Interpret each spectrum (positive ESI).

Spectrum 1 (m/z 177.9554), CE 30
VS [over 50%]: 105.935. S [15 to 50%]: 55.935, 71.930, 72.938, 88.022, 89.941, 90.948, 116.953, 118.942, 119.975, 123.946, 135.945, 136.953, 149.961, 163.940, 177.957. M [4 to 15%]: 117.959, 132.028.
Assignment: Reads as inorganic or metal-containing ion. RT 0.9 min.

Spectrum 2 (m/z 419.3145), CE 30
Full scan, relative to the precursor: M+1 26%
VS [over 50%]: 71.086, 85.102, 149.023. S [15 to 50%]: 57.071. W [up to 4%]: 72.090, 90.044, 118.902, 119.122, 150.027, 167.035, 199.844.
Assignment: Low-mass fragments fit 85.102 C6H13+, 57.071 C4H9+. RT 0.9 min.

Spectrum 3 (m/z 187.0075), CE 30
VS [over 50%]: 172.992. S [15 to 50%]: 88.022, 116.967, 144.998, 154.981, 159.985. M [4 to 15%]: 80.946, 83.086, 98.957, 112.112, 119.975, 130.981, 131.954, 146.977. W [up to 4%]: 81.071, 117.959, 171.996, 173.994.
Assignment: Mass differences fit CH4O to 154.981, C2H2O to 144.998. RT 1.0 min.

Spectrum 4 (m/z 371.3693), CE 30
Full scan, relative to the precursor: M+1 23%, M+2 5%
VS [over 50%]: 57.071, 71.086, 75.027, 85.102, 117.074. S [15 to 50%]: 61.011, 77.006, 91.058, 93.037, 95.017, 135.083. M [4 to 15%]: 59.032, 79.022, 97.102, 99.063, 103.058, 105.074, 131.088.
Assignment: Low-mass fragments fit 97.102 C7H13+, 85.102 C6H13+, 71.086 C5H11+. RT 1.0 min.

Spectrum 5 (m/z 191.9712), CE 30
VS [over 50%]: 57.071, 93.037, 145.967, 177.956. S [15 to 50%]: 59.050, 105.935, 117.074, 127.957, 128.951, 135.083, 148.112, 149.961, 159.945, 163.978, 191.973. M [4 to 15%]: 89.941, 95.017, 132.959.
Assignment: Reads as inorganic or metal-containing ion. RT 1.0 min.

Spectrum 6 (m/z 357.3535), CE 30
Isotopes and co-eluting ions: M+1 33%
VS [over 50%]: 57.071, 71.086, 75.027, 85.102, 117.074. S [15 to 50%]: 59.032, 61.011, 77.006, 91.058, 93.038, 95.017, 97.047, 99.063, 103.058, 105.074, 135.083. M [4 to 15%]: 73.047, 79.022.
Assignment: Low-mass fragments fit 85.102 C6H13+. RT 1.0 min.

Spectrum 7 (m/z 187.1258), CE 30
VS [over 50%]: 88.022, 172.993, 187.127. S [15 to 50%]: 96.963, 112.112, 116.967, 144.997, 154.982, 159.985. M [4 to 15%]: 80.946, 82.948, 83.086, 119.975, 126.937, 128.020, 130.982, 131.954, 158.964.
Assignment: Likely formula C9H18N2S ([M+H]+, ion C9H19N2S+). Some main peaks are unassigned, so the spectrum may be mixed. RT 1.0 min.

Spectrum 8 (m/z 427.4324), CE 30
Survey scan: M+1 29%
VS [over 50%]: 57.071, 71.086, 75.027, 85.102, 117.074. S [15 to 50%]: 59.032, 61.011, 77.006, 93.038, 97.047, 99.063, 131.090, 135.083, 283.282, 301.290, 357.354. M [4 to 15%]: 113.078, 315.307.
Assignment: Low-mass fragments fit 85.102 C6H13+. RT 1.1 min.

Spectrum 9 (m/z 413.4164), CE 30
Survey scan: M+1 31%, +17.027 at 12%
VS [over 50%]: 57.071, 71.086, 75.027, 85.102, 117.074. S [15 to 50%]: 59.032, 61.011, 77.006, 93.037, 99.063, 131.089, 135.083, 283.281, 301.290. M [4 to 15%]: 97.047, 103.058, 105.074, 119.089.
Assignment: Low-mass fragments fit 85.102 C6H13+, 71.086 C5H11+. RT 1.1 min.

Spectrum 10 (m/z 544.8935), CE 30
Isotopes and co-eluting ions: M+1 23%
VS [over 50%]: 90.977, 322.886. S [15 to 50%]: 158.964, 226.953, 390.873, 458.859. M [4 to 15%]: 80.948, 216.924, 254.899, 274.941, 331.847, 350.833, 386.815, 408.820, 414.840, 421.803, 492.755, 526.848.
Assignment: Reads as inorganic or metal-containing ion. RT 1.1 min.

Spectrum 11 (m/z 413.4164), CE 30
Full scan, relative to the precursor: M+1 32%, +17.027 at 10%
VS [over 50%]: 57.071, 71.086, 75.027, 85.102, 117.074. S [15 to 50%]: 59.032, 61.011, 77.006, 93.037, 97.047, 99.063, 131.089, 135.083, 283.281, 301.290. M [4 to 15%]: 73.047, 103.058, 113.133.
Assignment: Low-mass fragments fit 113.133 C8H17+, 85.102 C6H13+, 71.086 C5H11+. RT 1.3 min.

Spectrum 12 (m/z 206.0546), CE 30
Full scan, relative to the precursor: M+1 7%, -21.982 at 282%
VS [over 50%]: 80.948, 146.982 [C2H5NaO4P+ (loss of C3H9N)]. S [15 to 50%]: 86.097 [C5H12N+], 206.057 [C5H14NNaO4P+ precursor]. M [4 to 15%]: 189.014. W [up to 4%]: 74.006, 84.045, 90.977, 116.053, 124.039, 130.050, 139.059, 144.039, 145.967, 148.060, 170.044, 177.957, 188.029.
Assignment: [M+Na]+ of C5H14NO4P, probably Phosphocholine, C[N+](C)(C)CCOP(=O)([O-])O. Likely class: Organic phosphoric acids and derivatives. RT 1.3 min.
Possible structures for C5H14NO4P [M+Na]+ (probability): Phosphocholine, C[N+](C)(C)CCOP(=O)([O-])O 0.72; other 0.28

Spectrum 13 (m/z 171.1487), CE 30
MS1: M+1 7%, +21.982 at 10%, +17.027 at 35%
VS [over 50%]: 171.149 [C9H19N2O+ precursor]. S [15 to 50%]: 72.045 [C3H6NO+ (loss of C6H13N)], 89.072 [C3H9N2O+ (loss of C6H10)]. M [4 to 15%]: 98.985. W [up to 4%]: 55.055, 67.055, 69.071 [C5H9+], 70.066, 83.086 [C6H11+ (loss of C3H8N2O)], 92.050 [C6H6N+ (loss of C3H13NO)], 93.058, 100.076, 107.086, 112.896, 125.000, 135.118, 152.032, 153.092.
Assignment: [M+H]+ of C9H18N2O; best candidate, uncertain: 3-Cyclohexyl-1,1-dimethylurea, CN(C)C(=O)NC1CCCCC1. RT 1.3 min.
Possible structures for C9H18N2O [M+H]+ (probability): 3-Cyclohexyl-1,1-dimethylurea, CN(C)C(=O)NC1CCCCC1 0.64; other 0.36

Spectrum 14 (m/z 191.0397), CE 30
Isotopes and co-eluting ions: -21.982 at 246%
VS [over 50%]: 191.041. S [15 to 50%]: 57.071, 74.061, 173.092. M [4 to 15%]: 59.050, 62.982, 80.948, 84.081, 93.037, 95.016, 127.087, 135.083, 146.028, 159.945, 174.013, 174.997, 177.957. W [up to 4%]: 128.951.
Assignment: Low-mass fragments fit 59.050 C3H7O+, 57.071 C4H9+. RT 1.3 min.

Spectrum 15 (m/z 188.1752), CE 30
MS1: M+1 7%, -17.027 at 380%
VS [over 50%]: 72.082 [C4H10N+], 100.076 [C5H10NO+ (loss of C4H12N2)], 171.149 [C9H19N2O+ (loss of NH3)], 188.176 [C9H22N3O+ precursor]. S [15 to 50%]: 88.022, 117.103 [C5H13N2O+ (loss of C4H9N)]. M [4 to 15%]: 80.948, 82.946, 83.086 [C6H11+], 98.985. W [up to 4%]: 67.055, 70.938, 84.081, 142.069, 152.107, 170.080, 171.005, 173.083.
Assignment: [M+H]+ of C9H21N3O; best candidate, uncertain: N1-Acetylspermidine, CC(=O)NCCCNCCCCN. Likely class: Carboximidic acids and derivatives. RT 1.3 min.
Possible structures for C9H21N3O [M+H]+ (probability): N1-Acetylspermidine, CC(=O)NCCCNCCCCN 0.68; other 0.32

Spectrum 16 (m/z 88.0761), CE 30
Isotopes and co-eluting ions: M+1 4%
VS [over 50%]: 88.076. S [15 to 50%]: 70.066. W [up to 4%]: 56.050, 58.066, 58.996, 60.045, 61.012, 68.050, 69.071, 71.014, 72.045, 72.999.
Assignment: Mass differences fit H2O to 70.066. Low-mass fragments fit 70.066 C4H8N+. Commonly read as 70.066 (proline immonium), though other structures fit. RT 1.4 min.

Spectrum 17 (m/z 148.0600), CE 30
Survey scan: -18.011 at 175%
VS [over 50%]: 84.045 [C4H6NO+ (loss of CH2O2 + H2O)], 130.051 [C5H8NO3+ (loss of H2O)]. S [15 to 50%]: 102.055 [C4H8NO2+ (loss of CH2O2)]. M [4 to 15%]: 58.066 [C3H8N+ (loss of C2H2O4)], 71.914, 85.048, 88.040 [C3H6NO2+ (loss of C2H4O2)], 99.007, 111.023, 125.003, 131.085, 148.062 [C5H10NO4+ precursor].
Assignment: [M+H]+ of C5H9NO4, probably glutamic acid, NC(CCC(=O)O)C(=O)O. Likely class: Carboxylic acids and derivatives. RT 1.4 min.
Possible structures for C5H9NO4 [M+H]+ (probability): glutamic acid, NC(CCC(=O)O)C(=O)O 0.78; other 0.22

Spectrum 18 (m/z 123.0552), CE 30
VS [over 50%]: 123.056 [C6H7N2O+ precursor]. M [4 to 15%]: 80.050 [C5H6N+ (loss of HNCO)], 96.045 [C5H6NO+ (loss of HCN)]. W [up to 4%]: 67.055 [C5H7+ (loss of CN2O)], 79.055, 81.045 [C4H5N2+ (loss of C2H2O)], 81.899, 90.904, 95.049.
Assignment: Likely Nicotinamide, NC(=O)c1cccnc1 or a close isomer (C6H6N2O, [M+H]+). Likely class: Pyridines and derivatives. RT 1.5 min.
Possible structures for C6H6N2O [M+H]+ (probability): Nicotinamide, NC(=O)c1cccnc1 0.44; other 0.56

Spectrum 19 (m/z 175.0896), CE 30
VS [over 50%]: 88.022 [C3H6NS+ (loss of C4H9NO)], 130.033 [C5H8NOS+ (loss of C2H7N)]. M [4 to 15%]: 60.057, 70.066 [C4H8N+], 101.024, 112.076 [C6H10NO+ (loss of CH5NS)], 114.055, 114.956, 116.071, 158.027. W [up to 4%]: 62.990, 77.006, 83.014, 84.045, 95.017, 117.980, 129.102, 157.011.
Assignment: Likely formula C7H14N2OS ([M+H]+, ion C7H15N2OS+). RT 1.5 min.
Possible structures for C7H14N2OS [M+H]+ (probability): N,N-dimethylmorpholine-4-carbothioamide, CN(C)C(=S)N1CCOCC1 0.36; other 0.64

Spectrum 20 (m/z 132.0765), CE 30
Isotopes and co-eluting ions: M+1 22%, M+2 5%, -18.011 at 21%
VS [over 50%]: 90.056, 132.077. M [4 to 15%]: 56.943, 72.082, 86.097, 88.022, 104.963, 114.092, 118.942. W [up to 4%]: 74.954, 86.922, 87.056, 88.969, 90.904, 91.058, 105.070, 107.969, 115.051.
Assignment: Low-mass fragments fit 90.056 C3H8NO2+. RT 1.5 min.

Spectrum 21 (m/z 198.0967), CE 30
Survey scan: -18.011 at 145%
VS [over 50%]: 74.097 [C4H12N+], 80.948, 85.029 [C4H5O2+], 145.049 [C6H9O4+ (loss of 2 H2O + NH3)]. S [15 to 50%]: 57.071 [C4H9+], 81.071, 82.946, 95.086, 97.029 [C5H5O2+], 100.076 [C5H10NO+ (loss of CH6O5)], 121.101, 127.039 [C6H7O3+ (loss of H9NO3)], 139.072, 163.060. M [4 to 15%]: 69.071 [C5H9+], 71.050 [C4H7O+], 83.086, 98.985.
Assignment: Tentative composition C6H16NO6+. RT 1.5 min.

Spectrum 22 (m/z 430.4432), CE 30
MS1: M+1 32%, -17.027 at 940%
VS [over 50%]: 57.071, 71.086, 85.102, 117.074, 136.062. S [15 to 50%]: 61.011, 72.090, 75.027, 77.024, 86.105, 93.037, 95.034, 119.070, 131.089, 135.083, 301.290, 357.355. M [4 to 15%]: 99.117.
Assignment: Low-mass fragments fit 136.062 C5H6N5+, 119.070 C5H11O3+, 99.117 C7H15+, 85.102 C6H13+, 77.024 C2H5O3+, 57.071 C4H9+. Commonly read as 136.062 (protonated adenine), though other structures fit. RT 1.5 min.

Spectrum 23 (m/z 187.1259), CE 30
VS [over 50%]: 88.022 [C3H6NS+ (loss of C6H13N)], 187.127 [C9H19N2S+ precursor]. S [15 to 50%]: 72.081 [C4H10N+], 100.076, 171.149, 172.992. M [4 to 15%]: 70.066 [C4H8N+], 83.086 [C6H11+], 98.985, 109.101 [C8H13+ (loss of CH6N2S)], 116.967, 117.103, 119.975, 126.055, 142.069 [C7H12NS+ (loss of C2H7N)], 144.998, 145.985, 159.985.
Assignment: Tentative composition C9H19N2S+. RT 1.5 min.
Possible structures for C9H18N2S [M+H]+ (probability): 3-cyclohexyl-1,1-dimethylthiourea, CN(C)C(=S)NC1CCCCC1 0.35; other 0.65

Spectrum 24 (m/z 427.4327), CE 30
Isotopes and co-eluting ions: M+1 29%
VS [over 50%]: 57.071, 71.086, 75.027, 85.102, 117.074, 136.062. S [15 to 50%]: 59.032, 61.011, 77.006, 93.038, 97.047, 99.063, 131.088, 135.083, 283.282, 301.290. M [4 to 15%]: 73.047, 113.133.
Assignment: Low-mass fragments fit 136.062 C5H6N5+, 113.133 C8H17+, 85.102 C6H13+. Commonly read as 136.062 (protonated adenine), though other structures fit. RT 1.5 min.

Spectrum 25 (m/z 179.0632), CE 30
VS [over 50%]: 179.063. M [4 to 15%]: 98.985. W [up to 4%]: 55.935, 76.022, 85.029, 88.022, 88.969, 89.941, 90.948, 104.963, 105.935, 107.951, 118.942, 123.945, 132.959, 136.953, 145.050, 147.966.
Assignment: Unknown. RT 1.5 min.

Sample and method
Source: Homo sapiens
Instrument: Agilent 6545 QTOF
Extract: 80% methanol
Strain: MDA-MB-231
Material: breast cancer cells
Genotype: KDM2B knockdown (shKDM2B)
Sample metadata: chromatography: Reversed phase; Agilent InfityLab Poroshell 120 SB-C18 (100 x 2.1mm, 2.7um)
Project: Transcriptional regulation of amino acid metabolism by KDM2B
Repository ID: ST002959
